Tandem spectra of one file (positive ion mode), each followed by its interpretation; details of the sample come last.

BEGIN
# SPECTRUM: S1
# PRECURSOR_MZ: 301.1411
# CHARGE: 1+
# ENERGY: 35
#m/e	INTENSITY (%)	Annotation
55.055	0.6	C4H7+
58.065	0.9
245.079	5.4	C12H14NaO4+ (C4H8 lost)
301.142	100.0	precursor
END
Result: The ion is C16H22NaO4+. A better scan would help confirm this. tR 613 s.
Candidates for C16H22O4 [M+Na]+, with the chance of each: Dibutyl phthalate, CCCCOC(=O)c1ccccc1C(=O)OCCCC 0.44; Diisobutyl phthalate, CC(C)COC(=O)c1ccccc1C(=O)OCC(C)C 0.15; Butyl isobutyl phthalate, CCCCOC(=O)c1ccccc1C(=O)OCC(C)C 0.03; other 0.38

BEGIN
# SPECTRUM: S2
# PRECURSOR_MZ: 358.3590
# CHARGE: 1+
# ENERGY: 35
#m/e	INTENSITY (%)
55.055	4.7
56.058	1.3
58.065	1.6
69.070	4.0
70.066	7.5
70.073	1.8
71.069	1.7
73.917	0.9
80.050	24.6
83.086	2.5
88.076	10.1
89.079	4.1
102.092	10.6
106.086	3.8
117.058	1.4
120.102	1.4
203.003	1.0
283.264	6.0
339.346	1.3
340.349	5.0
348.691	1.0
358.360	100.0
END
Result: Ion formula probably C22H46NO2+. The selected precursor is its M+2 isotope peak. tR 613 s.

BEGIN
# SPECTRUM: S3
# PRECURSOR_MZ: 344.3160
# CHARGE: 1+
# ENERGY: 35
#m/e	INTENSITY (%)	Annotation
57.070	1.8
67.055	1.1
69.070	1.0
70.066	25.8	C4H8N+
71.086	3.5
81.070	1.3
83.086	1.0
85.102	1.6
88.076	100.0	C4H10NO+
95.086	2.0
106.087	23.8	C4H12NO2+
283.264	46.6	C18H35O2+ (C2H7NO lost)
344.317	50.1	precursor
END
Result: Tentatively N,N-bis(2-hydroxyethyl)hexadecanamide, CCCCCCCCCCCCCCCC(=O)N(CCO)CCO or a related isomer (C20H41NO3, [M+H]+). Likely class: Fatty Acyls. tR 614 s.
Candidates for C20H41NO3 [M+H]+, with the chance of each: N,N-bis(2-hydroxyethyl)hexadecanamide, CCCCCCCCCCCCCCCC(=O)N(CCO)CCO 0.65; 2-(2-hydroxyethylamino)ethyl hexadecanoate, CCCCCCCCCCCCCCCC(=O)OCCNCCO (in silico) 0.04; other 0.31

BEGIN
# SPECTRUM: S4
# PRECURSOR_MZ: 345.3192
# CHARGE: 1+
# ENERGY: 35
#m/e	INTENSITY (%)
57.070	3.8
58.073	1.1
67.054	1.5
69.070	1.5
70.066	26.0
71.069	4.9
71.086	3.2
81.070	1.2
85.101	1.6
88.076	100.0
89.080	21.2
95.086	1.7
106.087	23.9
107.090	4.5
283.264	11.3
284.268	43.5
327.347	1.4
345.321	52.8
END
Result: Tentatively N,N-bis(2-hydroxyethyl)hexadecanamide, CCCCCCCCCCCCCCCC(=O)N(CCO)CCO or a related isomer (C20H41NO3, [M+H]+). Likely class: Fatty Acyls. The selected precursor is its M+1 isotope peak. tR 615 s.

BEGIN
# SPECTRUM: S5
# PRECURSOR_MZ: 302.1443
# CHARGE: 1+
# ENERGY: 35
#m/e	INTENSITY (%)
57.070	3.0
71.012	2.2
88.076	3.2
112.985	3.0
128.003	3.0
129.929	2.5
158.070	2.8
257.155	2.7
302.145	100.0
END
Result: Ion formula probably C16H22NaO4+. The selected precursor is its M+1 isotope peak. tR 615 s.

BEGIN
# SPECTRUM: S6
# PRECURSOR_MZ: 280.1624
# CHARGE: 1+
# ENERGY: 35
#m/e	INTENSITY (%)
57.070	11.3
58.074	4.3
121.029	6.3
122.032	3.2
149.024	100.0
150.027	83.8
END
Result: Ion C16H23O4+, likely [M+H]+ of C16H22O4; structure open. Likely class: Benzene and substituted derivatives. The selected precursor is its M+1 isotope peak. tR 615 s.

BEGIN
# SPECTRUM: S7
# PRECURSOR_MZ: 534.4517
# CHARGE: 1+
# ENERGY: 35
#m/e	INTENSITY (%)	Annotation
55.018	3.1	C3H3O+
59.040	1.2
69.883	1.7
70.065	2.4
71.086	1.5
87.044	1.6
88.076	6.0	C4H10NO+
96.948	1.6
102.092	6.5	C5H12NO+
117.017	1.5
141.034	1.3
143.017	2.4
144.019	1.4
145.012	2.2
147.081	1.5
180.855	1.4
195.004	1.9
219.175	46.1	C15H23O+
256.264	70.4	C16H34NO+
274.275	3.2	C16H36NO2+
305.678	1.5
330.220	1.4
331.212	1.8
403.396	1.5
520.660	1.6
534.454	100.0	precursor
END
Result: Ion formula probably C33H60NO4+. tR 618 s.
Candidates for C33H59NO4 [M+H]+, with the chance of each: CCCCCCCCCCCCN(CCO)CCOC(=O)CCc1cc(C(C)(C)C)c(O)c(C(C)(C)C)c1 (in silico) 0.13; other 0.87

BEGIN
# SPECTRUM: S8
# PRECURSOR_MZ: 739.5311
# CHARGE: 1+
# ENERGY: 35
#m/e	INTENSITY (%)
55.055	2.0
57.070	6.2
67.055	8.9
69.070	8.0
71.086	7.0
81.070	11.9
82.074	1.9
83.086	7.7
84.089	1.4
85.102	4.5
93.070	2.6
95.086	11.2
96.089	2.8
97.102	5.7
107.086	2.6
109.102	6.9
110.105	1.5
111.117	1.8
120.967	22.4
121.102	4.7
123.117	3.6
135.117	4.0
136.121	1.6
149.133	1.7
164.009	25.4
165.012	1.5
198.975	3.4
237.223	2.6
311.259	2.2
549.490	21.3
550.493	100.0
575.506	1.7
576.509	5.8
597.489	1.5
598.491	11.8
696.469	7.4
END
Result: The ion is C38H77NO10P+. The selected precursor is its M+1 isotope peak. tR 619 s.

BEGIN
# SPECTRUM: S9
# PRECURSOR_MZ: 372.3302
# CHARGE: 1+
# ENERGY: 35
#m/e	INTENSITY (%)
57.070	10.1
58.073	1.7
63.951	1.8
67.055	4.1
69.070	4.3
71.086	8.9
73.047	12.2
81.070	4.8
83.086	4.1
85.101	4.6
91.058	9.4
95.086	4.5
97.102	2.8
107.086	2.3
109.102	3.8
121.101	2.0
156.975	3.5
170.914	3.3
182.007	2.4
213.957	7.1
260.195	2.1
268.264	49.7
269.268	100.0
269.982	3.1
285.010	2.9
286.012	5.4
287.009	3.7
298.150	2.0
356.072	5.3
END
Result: The ion is C21H43N2O3+. The selected precursor is its M+1 isotope peak. tR 620 s.

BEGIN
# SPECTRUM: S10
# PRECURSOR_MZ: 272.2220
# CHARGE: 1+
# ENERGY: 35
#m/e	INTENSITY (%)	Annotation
55.055	5.7	C4H7+
57.070	20.9	C4H9+
65.995	5.6
71.086	8.4	C5H11+
85.101	4.7	C6H13+
86.995	5.4
87.051	4.6
90.055	100.0	C3H8NO2+
95.086	10.4	C7H11+
120.038	5.0
195.139	8.1	C12H19O2+ (C3H11NO lost)
226.217	7.0	C14H28NO+ (CH2O2 lost)
256.142	13.1
END
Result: Ion C15H30NO3+, likely [M+H]+ of C15H29NO3; structure open. Likely class: Carboxylic acids and derivatives. tR 621 s.
Candidates for C15H29NO3 [M+H]+, with the chance of each: 2-(dodecanoylamino)propanoic acid, CCCCCCCCCCCC(=O)NC(C)C(=O)O 0.30; N-Dodecanoyl-N-methylglycine, CCCCCCCCCCCC(=O)N(C)CC(=O)O 0.13; other 0.57

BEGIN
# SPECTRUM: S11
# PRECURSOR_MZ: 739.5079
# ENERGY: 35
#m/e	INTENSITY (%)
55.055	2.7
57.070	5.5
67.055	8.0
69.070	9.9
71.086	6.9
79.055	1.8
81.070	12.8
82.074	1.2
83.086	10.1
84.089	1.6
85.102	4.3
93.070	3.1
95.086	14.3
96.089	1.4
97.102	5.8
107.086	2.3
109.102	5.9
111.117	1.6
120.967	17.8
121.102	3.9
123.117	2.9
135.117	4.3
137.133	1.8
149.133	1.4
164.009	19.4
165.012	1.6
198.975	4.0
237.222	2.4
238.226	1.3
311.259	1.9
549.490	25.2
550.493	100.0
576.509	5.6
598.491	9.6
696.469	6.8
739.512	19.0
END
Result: Ion formula probably C39H74NNaO8P+. The selected precursor is its M+1 isotope peak. The spectrum may be mixed. tR 622 s.

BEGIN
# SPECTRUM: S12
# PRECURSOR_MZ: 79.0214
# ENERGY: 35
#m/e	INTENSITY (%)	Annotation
53.414	2.8
54.354	2.1
61.011	18.3	C2H5S+ (H2O lost)
61.133	2.2
62.019	6.1
62.990	4.4	CH3OS+ (CH4 lost)
63.998	100.0
76.057	2.5
79.022	84.1	precursor
END
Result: Best structure, with high confidence: Dimethyl sulfoxide, C[S+](C)[O-] (C2H6OS, [M+H]+). tR 623 s.
Candidates for C2H6OS [M+H]+, with the chance of each: Dimethyl sulfoxide, C[S+](C)[O-] 0.90; other 0.10

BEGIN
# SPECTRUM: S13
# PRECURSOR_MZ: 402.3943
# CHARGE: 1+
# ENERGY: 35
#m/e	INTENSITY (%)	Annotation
57.070	1.7	C4H9+
58.065	0.7
70.066	6.7	C4H8N+
71.086	1.7	C5H11+
88.076	10.3	C4H10NO+
102.092	7.5	C5H12NO+
146.118	0.5
296.333	0.5
340.359	36.3	C22H46NO+ (C2H6O2 lost)
341.361	0.5
384.385	2.8	C24H50NO2+ (H2O lost)
402.396	100.0	precursor
END
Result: Tentatively 2-[2-(2-hydroxyethoxy)ethyl-octadecylamino]ethanol, CCCCCCCCCCCCCCCCCCN(CCO)CCOCCO or a related isomer (C24H51NO3, [M+H]+). Likely class: Organonitrogen compounds. tR 623 s.
Candidates for C24H51NO3 [M+H]+, with the chance of each: 2-[2-(2-hydroxyethoxy)ethyl-octadecylamino]ethanol, CCCCCCCCCCCCCCCCCCN(CCO)CCOCCO 0.64; other 0.36

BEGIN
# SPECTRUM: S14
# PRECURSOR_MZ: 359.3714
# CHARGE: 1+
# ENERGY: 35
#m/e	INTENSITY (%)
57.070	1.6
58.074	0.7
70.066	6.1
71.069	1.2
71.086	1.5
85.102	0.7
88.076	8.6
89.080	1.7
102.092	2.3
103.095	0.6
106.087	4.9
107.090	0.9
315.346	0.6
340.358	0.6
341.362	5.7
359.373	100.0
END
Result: The ion is C22H48NO2+. The selected precursor is its M+1 isotope peak. tR 623 s.

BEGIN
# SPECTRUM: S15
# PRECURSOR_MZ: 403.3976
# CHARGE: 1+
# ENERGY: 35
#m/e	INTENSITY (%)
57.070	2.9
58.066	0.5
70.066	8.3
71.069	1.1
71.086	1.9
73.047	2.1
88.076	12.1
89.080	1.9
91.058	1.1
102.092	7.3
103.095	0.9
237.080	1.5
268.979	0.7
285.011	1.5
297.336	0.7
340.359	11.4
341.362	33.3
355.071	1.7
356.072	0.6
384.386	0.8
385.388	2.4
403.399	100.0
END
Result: The ion is C24H52NO3+. Likely class: Organonitrogen compounds. The selected precursor is its M+1 isotope peak. tR 624 s.

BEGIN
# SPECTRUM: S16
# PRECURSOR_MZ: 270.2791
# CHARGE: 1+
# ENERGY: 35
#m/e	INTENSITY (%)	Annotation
57.070	25.1	C4H9+
71.086	10.8	C5H11+
80.886	4.1
85.101	7.7	C6H13+
104.066	3.8
119.857	4.0
130.077	3.8
170.174	4.4
171.868	4.1
182.956	3.9
270.280	100.0	precursor
END
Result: The ion is C17H36NO+. A better scan would help confirm this. tR 624 s.

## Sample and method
Species: Vibrio cholerae
MS platform: Thermo Fusion Orbitrap
Material: bacterial cells
Strain: N16961 background
Method: rp pos
This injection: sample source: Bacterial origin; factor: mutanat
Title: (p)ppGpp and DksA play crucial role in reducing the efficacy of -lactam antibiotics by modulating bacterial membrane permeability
